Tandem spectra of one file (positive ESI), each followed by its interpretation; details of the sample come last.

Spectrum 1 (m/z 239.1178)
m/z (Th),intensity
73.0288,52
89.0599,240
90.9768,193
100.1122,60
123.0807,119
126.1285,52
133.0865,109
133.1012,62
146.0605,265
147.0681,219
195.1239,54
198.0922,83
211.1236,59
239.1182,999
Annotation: Best ion formula, uncertain: C15H15N2O+. This scan alone may not settle the call. Eluted at 5.5 min.

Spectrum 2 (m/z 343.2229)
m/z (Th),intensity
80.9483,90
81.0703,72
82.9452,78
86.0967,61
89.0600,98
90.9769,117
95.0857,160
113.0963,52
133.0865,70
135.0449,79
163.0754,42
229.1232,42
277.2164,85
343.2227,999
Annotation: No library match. No formula scored well. Low-mass fragments fit 133.0865 C6H13O3+, 113.0963 C7H13O+, 95.0857 C7H11+, 89.0600 C4H9O2+, 86.0967 C5H12N+, 81.0703 C6H9+. Eluted at 5.5 min.

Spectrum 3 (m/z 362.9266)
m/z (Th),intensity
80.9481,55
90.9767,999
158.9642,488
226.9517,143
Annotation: Likely salt cluster ion: C5H5O10Na6+. Eluted at 5.6 min.

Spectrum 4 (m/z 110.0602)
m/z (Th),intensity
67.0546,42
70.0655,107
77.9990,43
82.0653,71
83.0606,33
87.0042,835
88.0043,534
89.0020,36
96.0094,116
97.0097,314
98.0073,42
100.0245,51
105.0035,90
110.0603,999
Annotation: The ion is C6H8NO+. This ion alone may not settle the call. Some main peaks are unassigned, so the spectrum may be mixed. Eluted at 5.6 min.

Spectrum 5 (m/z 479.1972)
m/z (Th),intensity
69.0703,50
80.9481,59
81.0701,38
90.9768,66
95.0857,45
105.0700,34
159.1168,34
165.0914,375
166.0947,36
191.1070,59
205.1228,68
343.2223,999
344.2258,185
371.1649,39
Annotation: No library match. No formula scored well. Low-mass fragments fit 69.0703 C5H9+. Eluted at 5.6 min.

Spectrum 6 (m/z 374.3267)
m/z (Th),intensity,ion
67.0546,166,C5H7+
81.0701,217,C6H9+
90.9767,466,
93.0700,106,C7H9+
95.0857,100,C7H11+
107.0855,92,C8H11+
109.1014,178,C8H13+
121.1015,119,C9H13+
238.9080,116,
261.2215,214,C18H29O+
279.2323,860,C18H31O2+ (loss of C3H13NO2)
280.2356,122,
311.2582,999,C19H35O3+ (loss of C2H9NO)
312.2619,202,
Annotation: C21H44NO4+; most likely C21H40O4 as [M+NH4]+. No structure assigned. Eluted at 5.6 min.

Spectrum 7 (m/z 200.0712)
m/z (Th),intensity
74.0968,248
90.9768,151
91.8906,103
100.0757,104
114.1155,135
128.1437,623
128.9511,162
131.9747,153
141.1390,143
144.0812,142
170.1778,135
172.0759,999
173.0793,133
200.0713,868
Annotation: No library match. No formula scored well. Neutral losses: CO to 172.0759. Low-mass fragments fit 144.0812 C10H10N+. Eluted at 5.6 min.

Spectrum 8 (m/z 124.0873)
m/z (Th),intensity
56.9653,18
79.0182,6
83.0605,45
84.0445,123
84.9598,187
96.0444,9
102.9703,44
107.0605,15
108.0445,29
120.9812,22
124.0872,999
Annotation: Best ion formula, uncertain: C6H10N3+. The call may need more than this one scan. Eluted at 5.6 min.

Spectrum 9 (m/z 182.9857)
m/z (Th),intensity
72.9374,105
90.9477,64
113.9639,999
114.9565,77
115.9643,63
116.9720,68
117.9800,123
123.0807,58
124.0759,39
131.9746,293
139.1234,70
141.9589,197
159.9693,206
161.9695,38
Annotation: Reads as inorganic or metal-containing ion. Eluted at 5.6 min.

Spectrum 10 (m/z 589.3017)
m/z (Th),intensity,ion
89.0597,61,
91.8902,93,
146.9135,64,
180.1021,603,C10H14NO2+
181.1063,106,
200.0132,65,
217.1270,66,
290.7513,68,
299.1391,999,C17H19N2O3+
300.1432,115,
301.1551,580,C17H21N2O3+
302.1583,119,
303.1708,203,C17H23N2O3+
312.6939,71,
Annotation: [M+H]+ of C33H40N4O6; a weak lead is C=CC1=C(C)C(Cc2[nH]c(Cc3[nH]c(C=C4NC(=O)C(C)=C4CC)c(C)c3CCC(=O)O)c(CCC(=O)O)c2C)NC1=O or something close to it. Class: Tetrapyrroles and derivatives. Eluted at 5.6 min.

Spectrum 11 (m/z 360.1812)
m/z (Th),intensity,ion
80.9480,32,
90.9767,63,
91.8881,41,
91.8905,42,
95.0856,33,
105.0338,377,C7H5O+
109.1015,41,C8H13+
161.0971,31,
163.0755,999,C10H11O2+
163.1482,39,
164.0792,131,
241.0421,32,
255.0449,31,
281.1599,34,
Annotation: Best ion formula, uncertain: C20H26NO5+. This ion alone may not settle the call. Eluted at 5.6 min.

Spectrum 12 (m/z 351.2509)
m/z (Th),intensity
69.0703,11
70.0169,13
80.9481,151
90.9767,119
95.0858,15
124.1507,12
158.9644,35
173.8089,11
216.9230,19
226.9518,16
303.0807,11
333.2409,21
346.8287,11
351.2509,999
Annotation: The ion is C19H36NaO4+. This ion alone may not settle the call. Eluted at 5.7 min.

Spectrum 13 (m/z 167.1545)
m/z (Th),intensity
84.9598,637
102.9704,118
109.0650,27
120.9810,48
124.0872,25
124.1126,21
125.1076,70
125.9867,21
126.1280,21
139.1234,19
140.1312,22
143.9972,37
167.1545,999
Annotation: Best ion formula, uncertain: C10H19N2+. The call may need more than this one scan. Eluted at 5.7 min.

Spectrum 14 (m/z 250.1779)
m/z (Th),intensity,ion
59.0496,145,C3H7O+
72.0811,90,C4H10N+
91.8900,81,
95.0855,85,C7H11+
250.1779,999,C13H25NNaO2+ (precursor)
Annotation: [M+Na]+ of C13H25NO2; best candidate, uncertain: Cyprodenate, CN(C)CCOC(=O)CCC1CCCCC1. Eluted at 5.7 min.
Ranked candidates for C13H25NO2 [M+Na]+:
Cyprodenate, CN(C)CCOC(=O)CCC1CCCCC1 60%
something else 40%

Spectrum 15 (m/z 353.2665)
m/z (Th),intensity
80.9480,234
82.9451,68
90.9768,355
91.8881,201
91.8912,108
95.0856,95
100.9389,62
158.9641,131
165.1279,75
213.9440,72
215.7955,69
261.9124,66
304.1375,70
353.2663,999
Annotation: The ion is C19H38NaO4+. This ion alone may not settle the call. Eluted at 5.7 min.

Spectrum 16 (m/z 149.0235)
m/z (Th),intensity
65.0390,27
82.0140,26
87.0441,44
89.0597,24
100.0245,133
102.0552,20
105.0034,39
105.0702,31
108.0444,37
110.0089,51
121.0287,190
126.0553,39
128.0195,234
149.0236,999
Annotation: The ion is C8H5O3+. This scan alone may not settle the call. Eluted at 5.8 min.

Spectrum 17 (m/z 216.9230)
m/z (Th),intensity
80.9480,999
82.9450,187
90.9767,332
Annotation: Likely salt cluster ion: C2O2ClF3Na3+. Eluted at 5.8 min.

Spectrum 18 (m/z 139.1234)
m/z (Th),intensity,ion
70.0655,56,C4H8N+ (loss of C4H7N)
74.0967,166,C4H12N+ (loss of C4H3N)
96.0809,23,C6H10N+ (loss of C2H5N)
97.0762,40,C5H9N2+ (loss of C3H6)
98.0601,23,
98.0966,97,C6H12N+ (loss of C2H3N)
98.9615,23,
111.0919,53,C6H11N2+ (loss of C2H4)
113.9639,26,
116.9722,104,
121.0400,44,
122.0602,25,
124.1125,25,
139.1234,999,C8H15N2+ (precursor)
Annotation: Best ion formula, uncertain: C8H15N2+. This scan alone may not settle the call. Eluted at 5.9 min.

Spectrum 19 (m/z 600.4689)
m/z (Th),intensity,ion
89.0599,999,C4H9O2+
106.9682,86,
133.0861,613,C6H13O3+
147.1854,85,
177.1127,144,C8H17O4+
276.8027,89,
313.1545,351,
314.1588,292,
315.1597,106,
359.1006,94,
399.0243,98,
415.2539,169,C18H39O10+
517.7405,91,
571.5847,85,
Annotation: [M+NH4]+ of C30H62O10; probably Polidocanol, CCCCCCCCCCCCOCCOCCOCCOCCOCCOCCOCCOCCOCCO or a near isomer. Class: Organooxygen compounds. This scan alone may not settle the call. Eluted at 5.9 min.
Ranked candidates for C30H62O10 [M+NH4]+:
Polidocanol, CCCCCCCCCCCCOCCOCCOCCOCCOCCOCCOCCOCCOCCO 76%
something else 24%

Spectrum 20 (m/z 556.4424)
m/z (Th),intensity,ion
80.9480,46,
89.0598,999,C4H9O2+
90.9768,101,
133.0862,669,C6H13O3+
134.0897,89,
158.9645,59,
177.1124,165,C8H17O4+
226.9512,49,
300.7491,33,
306.7899,36,
371.2281,197,C16H35O9+
372.2336,31,
395.1530,34,
484.2823,33,
Annotation: [M+NH4]+ of C28H58O9; probably Octaethylene glycol monododecyl ether, CCCCCCCCCCCCOCCOCCOCCOCCOCCOCCOCCOCCO or a near isomer. Class: Organooxygen compounds. This scan alone may not settle the call. Eluted at 5.9 min.
Ranked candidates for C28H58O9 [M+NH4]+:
Octaethylene glycol monododecyl ether, CCCCCCCCCCCCOCCOCCOCCOCCOCCOCCOCCOCCO 72%
something else 28%

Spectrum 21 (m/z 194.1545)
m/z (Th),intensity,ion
58.0656,96,C3H8N+
89.0598,435,
93.0700,135,C7H9+
107.0857,99,C8H11+ (loss of C4H9NO)
124.0872,95,
126.9723,103,
130.0173,107,
133.0864,98,
135.0443,279,
135.1172,999,C10H15+ (loss of C2H5NO)
149.0600,94,
154.1227,125,C9H16NO+ (loss of C3H4)
172.9778,98,
194.1545,261,C12H20NO+ (precursor)
Annotation: Best ion formula, uncertain: C12H20NO+. The call may need more than this one scan. Eluted at 5.9 min.

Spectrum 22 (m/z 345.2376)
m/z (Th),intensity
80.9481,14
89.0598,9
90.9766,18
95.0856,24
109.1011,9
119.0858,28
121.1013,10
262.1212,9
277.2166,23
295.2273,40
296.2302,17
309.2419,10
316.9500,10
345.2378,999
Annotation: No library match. No formula scored well. Low-mass fragments fit 121.1013 C9H13+, 119.0858 C9H11+, 109.1011 C8H13+, 95.0856 C7H11+, 89.0598 C4H9O2+. Eluted at 5.9 min.

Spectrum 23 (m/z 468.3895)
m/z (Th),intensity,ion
89.0598,999,
90.0631,59,
91.8900,31,
98.9843,135,
133.0863,626,
134.0895,38,
155.0106,402,
173.0215,43,
177.1124,128,
229.0472,34,
283.1753,527,C12H27O7+
284.1789,48,
Annotation: C24H54NO7+; most likely C24H50O7 as [M+NH4]+. No structure assigned. Class: Organooxygen compounds. Eluted at 5.9 min.
Ranked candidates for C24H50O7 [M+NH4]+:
Hexaethylene glycol monododecyl ether, CCCCCCCCCCCCOCCOCCOCCOCCOCCOCCO 16%
CCCCCCCC(CCCC)OCCOCCOCCOCCOCCOCCO 6%
CCCCCCCCCCC(C)OCCOCCOCCOCCOCCOCCO (in silico) 5%
something else 73%

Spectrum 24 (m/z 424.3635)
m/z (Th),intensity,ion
89.0598,999,
90.0632,46,
90.9767,50,
133.0863,618,
151.0968,60,C6H15O4+
177.1126,74,
195.1232,51,C8H19O5+
220.9346,32,
239.1491,540,C10H23O6+
240.1528,54,
Annotation: [M+NH4]+ of C22H46O6; probably Laureth-5, CCCCCCCCCCCCOCCOCCOCCOCCOCCO or a near isomer. Class: Organooxygen compounds. Eluted at 6.0 min.
Ranked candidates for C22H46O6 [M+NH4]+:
Laureth-5, CCCCCCCCCCCCOCCOCCOCCOCCOCCO 49%
CCCCCCCCCCC(C)OCCOCCOCCOCCOCCO 17%
CCCCCCCCCC(CC)OCCOCCOCCOCCOCCO 9%
CCCCCCCC(CCCC)OCCOCCOCCOCCOCCO 4%
something else 21%

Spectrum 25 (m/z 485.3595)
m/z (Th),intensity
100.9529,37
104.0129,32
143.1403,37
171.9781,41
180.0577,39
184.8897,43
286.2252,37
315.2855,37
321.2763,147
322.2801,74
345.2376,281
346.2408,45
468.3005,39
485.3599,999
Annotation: Best ion formula, uncertain: C29H50NaO4+. This ion alone may not settle the call. Eluted at 6.0 min.

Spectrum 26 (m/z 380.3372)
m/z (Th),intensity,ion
89.0598,811,
90.9768,30,
107.0704,77,C4H11O3+
133.0863,400,
151.0967,62,C6H15O4+
177.1125,86,
195.1233,999,C8H19O5+
196.1266,92,
Annotation: [M+NH4]+ of C20H42O5; a weak lead is 3,6,9,12-Tetraoxatetracosan-1-ol, CCCCCCCCCCCCOCCOCCOCCOCCO or something close to it. Class: Organooxygen compounds. Eluted at 6.0 min.
Ranked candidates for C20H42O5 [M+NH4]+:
3,6,9,12-Tetraoxatetracosan-1-ol, CCCCCCCCCCCCOCCOCCOCCOCCO 69%
2-[2-[2-(2-dodecan-2-yloxyethoxy)ethoxy]ethoxy]ethanol, CCCCCCCCCCC(C)OCCOCCOCCOCCO 9%
2-[2-[2-(2-dodecan-3-yloxyethoxy)ethoxy]ethoxy]ethanol, CCCCCCCCCC(CC)OCCOCCOCCOCCO 6%
something else 16%

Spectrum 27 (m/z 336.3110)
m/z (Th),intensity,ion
80.9481,39,
89.0598,768,
90.9768,41,
133.0864,130,
151.0968,999,C6H15O4+
152.1003,68,
Annotation: [M+NH4]+ of C18H38O4; probably Triethylene Glycol Monododecyl Ether, CCCCCCCCCCCCOCCOCCOCCO or a near isomer. Class: Organooxygen compounds. Eluted at 6.0 min.
Ranked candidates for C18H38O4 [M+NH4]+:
Triethylene Glycol Monododecyl Ether, CCCCCCCCCCCCOCCOCCOCCO 78%
2-[2-(2-dodecan-2-yloxyethoxy)ethoxy]ethanol, CCCCCCCCCCC(C)OCCOCCOCCO 5%
2-[2-(2-dodecan-3-yloxyethoxy)ethoxy]ethanol, CCCCCCCCCC(CC)OCCOCCOCCO 4%
something else 13%

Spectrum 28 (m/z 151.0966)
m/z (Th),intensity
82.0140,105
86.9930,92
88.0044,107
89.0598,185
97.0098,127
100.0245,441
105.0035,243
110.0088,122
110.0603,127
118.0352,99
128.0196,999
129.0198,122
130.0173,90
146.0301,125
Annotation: The ion is C6H15O4+. Some main peaks are unassigned, so the spectrum may be mixed. Eluted at 6.0 min.

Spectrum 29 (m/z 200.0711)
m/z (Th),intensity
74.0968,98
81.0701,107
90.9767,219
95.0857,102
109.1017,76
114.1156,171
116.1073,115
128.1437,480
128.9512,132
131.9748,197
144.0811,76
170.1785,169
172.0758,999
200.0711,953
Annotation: Best ion formula, uncertain: C12H10NO2+. The call may need more than this one scan. Eluted at 6.0 min.

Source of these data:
Source: Homo sapiens
Mass spectrometer: Q Exactive
Study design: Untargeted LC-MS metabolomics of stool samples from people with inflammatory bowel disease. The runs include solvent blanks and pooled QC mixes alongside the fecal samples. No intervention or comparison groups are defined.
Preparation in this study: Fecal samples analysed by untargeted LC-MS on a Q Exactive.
Clinical group: inflammatory bowel disease
Material: feces
Title: IBD Stool Samples Metabolomics
MassIVE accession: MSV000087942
